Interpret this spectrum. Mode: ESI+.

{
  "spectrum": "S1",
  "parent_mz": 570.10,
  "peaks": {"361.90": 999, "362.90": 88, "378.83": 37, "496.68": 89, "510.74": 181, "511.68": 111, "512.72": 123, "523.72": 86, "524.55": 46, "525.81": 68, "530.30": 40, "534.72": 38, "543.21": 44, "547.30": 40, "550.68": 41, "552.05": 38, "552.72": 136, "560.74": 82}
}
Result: Reads as inorganic or metal-containing ion. Eluted at 1118 s.

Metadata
Source: Fungi
Mass spectrometer: amaZon X
Preparation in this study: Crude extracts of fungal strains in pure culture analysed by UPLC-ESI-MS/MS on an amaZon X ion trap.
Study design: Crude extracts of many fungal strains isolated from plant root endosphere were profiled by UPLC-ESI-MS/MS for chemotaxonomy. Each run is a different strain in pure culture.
Setting: root endosphere isolate
Material: crude extract of pure fungal culture
Method: UPLC-ESI-MS/MS, amaZon X
Project: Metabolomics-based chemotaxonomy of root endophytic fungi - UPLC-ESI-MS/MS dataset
